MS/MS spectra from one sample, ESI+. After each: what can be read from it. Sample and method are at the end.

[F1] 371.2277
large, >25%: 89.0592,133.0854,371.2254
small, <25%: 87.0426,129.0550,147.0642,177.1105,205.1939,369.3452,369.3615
Best ion formula, uncertain: C16H35O9+. Estimated probability 0.89. Elutes at 37 s.
Annotated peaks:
87.0426: C4H7O2+
89.0592: C4H9O2+
129.0550: C6H9O3+
133.0854: C6H13O3+
147.0642: C6H11O4+
177.1105: C8H17O4+
205.1939: C15H25+
371.2254: C16H35O9+ (precursor)

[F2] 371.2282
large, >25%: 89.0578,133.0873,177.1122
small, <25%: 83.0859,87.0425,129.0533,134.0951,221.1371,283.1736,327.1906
Best ion formula, uncertain: C16H35O9+. Elutes at 38 s.

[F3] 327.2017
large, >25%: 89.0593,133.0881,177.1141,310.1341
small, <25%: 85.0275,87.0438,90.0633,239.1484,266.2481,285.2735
[M+H]+ of C14H30O8: heptaethylene glycol, OCCOCCOCCOCCOCCOCCOCCO. Much of the strong signal is not assigned to this ion. Elutes at 38 s.

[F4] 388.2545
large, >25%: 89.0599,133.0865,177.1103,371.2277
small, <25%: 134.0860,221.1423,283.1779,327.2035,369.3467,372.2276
Best ion formula, uncertain: C16H38NO9+. A better scan would help confirm this. Elutes at 38 s.

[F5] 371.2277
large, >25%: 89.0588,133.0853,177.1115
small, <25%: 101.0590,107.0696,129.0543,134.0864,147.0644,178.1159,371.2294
[M+H]+ of C16H34O9, probably Octaethylene glycol, OCCOCCOCCOCCOCCOCCOCCOCCO. Class: Organooxygen compounds. Estimated probability 0.87. Elutes at 38 s.
Ranked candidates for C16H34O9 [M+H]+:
Octaethylene glycol, OCCOCCOCCOCCOCCOCCOCCOCCO 87%
something else 13%
Annotated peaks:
89.0588: C4H9O2+ from *CCOCCO
101.0590: C5H9O2+
107.0696: C4H11O3+ from *OCCOCCO
129.0543: C6H9O3+
133.0853: C6H13O3+ from *CCOCCOCCO
147.0644: C6H11O4+
177.1115: C8H17O4+ from *CCOCCOCCOCCO
371.2294: C16H35O9+ (precursor)

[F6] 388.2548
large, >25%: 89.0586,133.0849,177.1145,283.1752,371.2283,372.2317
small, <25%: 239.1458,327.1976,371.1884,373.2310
Best ion formula, uncertain: C16H38NO9+. A better scan would help confirm this. Estimated probability 0.73. Elutes at 39 s.
Annotated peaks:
89.0586: C4H9O2+
133.0849: C6H13O3+
177.1145: C11H15NO+•
283.1752: C12H27O7+
327.1976: C14H31O8+ (loss of C2H7NO)

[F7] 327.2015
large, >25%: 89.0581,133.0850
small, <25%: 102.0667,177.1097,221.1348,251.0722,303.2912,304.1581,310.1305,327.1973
Best ion formula, uncertain: C14H31O8+. Much of the strong signal is not assigned to this ion. Elutes at 39 s.

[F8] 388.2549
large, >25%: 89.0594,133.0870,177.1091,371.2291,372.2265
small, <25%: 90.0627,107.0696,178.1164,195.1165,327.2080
Composition C16H38NO9+; not identified further. Class: Organooxygen compounds. Estimated probability 1.00. Elutes at 39 s.
Annotated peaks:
89.0594: C4H9O2+
107.0696: C4H11O3+
195.1165: C15H15+

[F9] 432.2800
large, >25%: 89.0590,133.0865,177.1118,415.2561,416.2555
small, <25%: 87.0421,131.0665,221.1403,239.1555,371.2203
Best ion formula, uncertain: C18H42NO10+. A better scan would help confirm this. Elutes at 40 s.

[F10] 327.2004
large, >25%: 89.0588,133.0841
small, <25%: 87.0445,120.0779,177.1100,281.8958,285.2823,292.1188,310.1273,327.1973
Best ion formula, uncertain: C14H31O8+. Much of the strong signal is not assigned to this ion. Elutes at 40 s.

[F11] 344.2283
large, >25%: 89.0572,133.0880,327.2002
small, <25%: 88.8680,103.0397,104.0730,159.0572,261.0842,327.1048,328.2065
Composition C14H34NO8+; not identified further. Class: Organooxygen compounds. A better scan would help confirm this. Estimated probability 0.98. Elutes at 41 s.
Annotated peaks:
327.2002: C14H31O8+ (loss of NH3)

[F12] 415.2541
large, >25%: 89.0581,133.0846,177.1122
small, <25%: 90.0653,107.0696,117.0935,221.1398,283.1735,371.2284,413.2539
[M+H]+ of C18H38O10, probably Nonaethylene glycol, OCCOCCOCCOCCOCCOCCOCCOCCOCCO. Class: Organooxygen compounds. A better scan would help confirm this. Estimated probability 0.90. Elutes at 41 s.
Ranked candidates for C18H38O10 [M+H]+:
Nonaethylene glycol, OCCOCCOCCOCCOCCOCCOCCOCCOCCO 90%
something else 10%
Annotated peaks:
107.0696: C4H11O3+ from *OCCOCCO
133.0846: C6H13O3+ from *CCOCCOCCO
177.1122: C8H17O4+ from *CCOCCOCCOCCO
283.1735: C12H27O7+ from *OCCOCCOCCOCCOCCOCCO

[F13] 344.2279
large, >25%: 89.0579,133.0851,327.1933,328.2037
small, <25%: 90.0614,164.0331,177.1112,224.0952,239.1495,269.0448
Best ion formula, uncertain: C14H34NO8+. Much of the strong signal is not assigned to this ion. Elutes at 41 s.

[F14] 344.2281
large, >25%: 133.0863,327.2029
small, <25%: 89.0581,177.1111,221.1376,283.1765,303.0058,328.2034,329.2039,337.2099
Composition C14H34NO8+; not identified further. A better scan would help confirm this. Elutes at 42 s.

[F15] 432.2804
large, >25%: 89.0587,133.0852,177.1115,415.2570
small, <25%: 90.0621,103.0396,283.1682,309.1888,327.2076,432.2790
Best ion formula, uncertain: C18H42NO10+. A better scan would help confirm this. Estimated probability 0.80. Elutes at 42 s.
Annotated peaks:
89.0587: C4H9O2+
133.0852: C6H13O3+
177.1115: C8H17O4+
432.2790: C18H42NO10+ (precursor)

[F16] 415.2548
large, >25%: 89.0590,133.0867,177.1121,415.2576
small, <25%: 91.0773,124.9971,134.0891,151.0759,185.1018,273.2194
[M+H]+ of C18H38O10, probably Nonaethylene glycol, OCCOCCOCCOCCOCCOCCOCCOCCOCCO. Class: Organooxygen compounds. Estimated probability 0.82. Elutes at 42 s.
Ranked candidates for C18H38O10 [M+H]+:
Nonaethylene glycol, OCCOCCOCCOCCOCCOCCOCCOCCOCCO 82%
OCCOCCOCCOCC(COCCO)COCCOCCOCCO 3%
something else 15%
Annotated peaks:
89.0590: C4H9O2+ from *CCOCCO
177.1121: C8H17O4+ from *CCOCCOCCOCCO

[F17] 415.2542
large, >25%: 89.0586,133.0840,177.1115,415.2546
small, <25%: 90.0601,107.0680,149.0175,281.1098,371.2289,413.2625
[M+H]+ of C18H38O10, probably Nonaethylene glycol, OCCOCCOCCOCCOCCOCCOCCOCCOCCO. A better scan would help confirm this. Estimated probability 0.76. Elutes at 43 s.
Ranked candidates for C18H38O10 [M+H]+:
Nonaethylene glycol, OCCOCCOCCOCCOCCOCCOCCOCCOCCO 76%
OCCOCCOCCOCCOCCOCC(O)CCC(CO)(CO)CO 3%
something else 21%
Annotated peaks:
89.0586: C4H9O2+ from *CCOCCO
177.1115: C8H17O4+ from *CCOCCOCCOCCO
415.2546: C18H39O10+ (precursor)

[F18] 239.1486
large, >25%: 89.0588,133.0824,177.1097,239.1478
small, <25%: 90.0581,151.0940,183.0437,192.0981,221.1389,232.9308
[M+H]+ of C10H22O6; best candidate, uncertain: pentaethylene glycol, OCCOCCOCCOCCOCCO. Much of the strong signal is not assigned to this ion. Elutes at 45 s.

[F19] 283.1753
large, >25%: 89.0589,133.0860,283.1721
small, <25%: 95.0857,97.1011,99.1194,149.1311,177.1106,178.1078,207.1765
[M+H]+ of C12H26O7; best candidate, uncertain: Hexaethylene glycol, OCCOCCOCCOCCOCCOCCO. Class: Organooxygen compounds. Estimated probability 0.58. Elutes at 45 s.
Ranked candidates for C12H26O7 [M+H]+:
Hexaethylene glycol, OCCOCCOCCOCCOCCOCCO 58%
something else 42%
Annotated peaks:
89.0589: C4H9O2+
95.0857: C7H11+
97.1011: C7H13+
133.0860: C6H13O3+
149.1311: C11H17+
177.1106: C8H17O4+
283.1721: C12H27O7+ (precursor)

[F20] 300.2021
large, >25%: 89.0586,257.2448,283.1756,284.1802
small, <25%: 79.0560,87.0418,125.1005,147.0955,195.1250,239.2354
Best ion formula, uncertain: C12H30NO7+. A better scan would help confirm this. Much of the strong signal is not assigned to this ion. Elutes at 47 s.

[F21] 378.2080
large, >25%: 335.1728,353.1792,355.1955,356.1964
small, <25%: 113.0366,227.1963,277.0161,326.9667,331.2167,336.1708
Unassigned. Elutes at 60 s.

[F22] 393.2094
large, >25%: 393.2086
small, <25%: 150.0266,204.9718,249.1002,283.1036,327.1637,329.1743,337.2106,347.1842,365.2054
Best ion formula, uncertain: C16H34NaO9+. Another ion of the same compound would help confirm this. Elutes at 63 s.

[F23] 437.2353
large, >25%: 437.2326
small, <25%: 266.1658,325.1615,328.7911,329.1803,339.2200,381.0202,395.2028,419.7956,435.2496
Best ion formula, uncertain: C18H38NaO10+. Another ion of the same compound would help confirm this. Elutes at 64 s.

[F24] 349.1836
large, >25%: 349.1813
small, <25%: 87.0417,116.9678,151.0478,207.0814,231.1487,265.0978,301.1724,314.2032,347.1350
Best ion formula, uncertain: C14H30NaO8+. Another ion of the same compound would help confirm this. Elutes at 64 s.

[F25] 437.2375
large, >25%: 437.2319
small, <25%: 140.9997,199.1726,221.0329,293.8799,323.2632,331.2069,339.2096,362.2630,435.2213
Best ion formula, uncertain: C18H38NaO10+. Another ion of the same compound would help confirm this. Elutes at 72 s.

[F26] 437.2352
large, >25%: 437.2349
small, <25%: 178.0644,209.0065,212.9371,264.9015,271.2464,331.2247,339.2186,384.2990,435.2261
Best ion formula, uncertain: C18H38NaO10+. Another ion of the same compound would help confirm this. Elutes at 74 s.

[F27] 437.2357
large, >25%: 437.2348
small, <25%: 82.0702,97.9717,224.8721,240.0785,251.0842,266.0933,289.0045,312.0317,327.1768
Composition C18H38NaO10+; not identified further. Another ion of the same compound would help confirm this. Elutes at 76 s.

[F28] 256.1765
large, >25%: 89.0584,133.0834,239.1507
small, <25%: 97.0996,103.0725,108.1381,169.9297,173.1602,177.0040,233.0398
Low-mass fragments fit 97.0996 C7H13+. Elutes at 82 s.

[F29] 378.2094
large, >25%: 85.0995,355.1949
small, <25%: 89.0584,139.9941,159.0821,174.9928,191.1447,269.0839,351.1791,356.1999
Low-mass fragments fit 89.0584 C4H9O2+. Elutes at 91 s.

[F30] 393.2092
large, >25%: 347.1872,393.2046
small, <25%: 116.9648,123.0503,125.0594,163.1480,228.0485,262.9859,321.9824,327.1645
Low-mass fragments fit 163.1480 C12H19+, 125.0594 C7H9O2+. Elutes at 97 s.

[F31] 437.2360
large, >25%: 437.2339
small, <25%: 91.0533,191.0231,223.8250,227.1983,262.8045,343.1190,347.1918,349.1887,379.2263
Best ion formula, uncertain: C18H38NaO10+. Another ion of the same compound would help confirm this. Elutes at 105 s.

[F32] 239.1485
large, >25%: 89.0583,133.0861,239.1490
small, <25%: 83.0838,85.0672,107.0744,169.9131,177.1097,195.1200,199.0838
[M+H]+ of C10H22O6, probably pentaethylene glycol, OCCOCCOCCOCCOCCO. Estimated probability 0.77. Elutes at 108 s.
Ranked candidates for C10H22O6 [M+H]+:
pentaethylene glycol, OCCOCCOCCOCCOCCO 77%
something else 23%
Annotated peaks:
89.0583: C4H9O2+ from *CCOCCO
133.0861: C6H13O3+ from *CCOCCOCCO
239.1490: C10H23O6+ (precursor)

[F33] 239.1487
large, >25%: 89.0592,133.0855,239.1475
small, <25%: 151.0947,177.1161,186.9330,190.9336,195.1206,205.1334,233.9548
[M+H]+ of C10H22O6, probably pentaethylene glycol, OCCOCCOCCOCCOCCO. A better scan would help confirm this. Estimated probability 0.72. Elutes at 109 s.
Ranked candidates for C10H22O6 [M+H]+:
pentaethylene glycol, OCCOCCOCCOCCOCCO 72%
something else 28%
Annotated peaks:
89.0592: C4H9O2+ from *CCOCCO
133.0855: C6H13O3+ from *CCOCCOCCO
151.0947: C6H15O4+ from *OCCOCCOCCO
195.1206: C8H19O5+ (loss of C2H4O)
239.1475: C10H23O6+ (precursor)

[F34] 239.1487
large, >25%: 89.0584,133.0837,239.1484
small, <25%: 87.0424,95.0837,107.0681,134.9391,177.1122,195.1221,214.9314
Likely pentaethylene glycol, OCCOCCOCCOCCOCCO or a close isomer (C10H22O6, [M+H]+). A better scan would help confirm this. Estimated probability 0.71. Elutes at 109 s.
Ranked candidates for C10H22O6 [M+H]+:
pentaethylene glycol, OCCOCCOCCOCCOCCO 47%
something else 53%
Annotated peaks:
89.0584: C4H9O2+
177.1122: C8H17O4+ (loss of C2H6O2)
195.1221: C8H19O5+ (loss of C2H4O)
239.1484: C10H23O6+ (precursor)

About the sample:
Organism: Homo sapiens
Acquired on: maXis
Method: RP C18 LC-MS/MS positive, maXis qTOF
Extract: 90% ethanol
Material: feces (swab extract)
Dataset: AMG 500 antibiotics 09222016
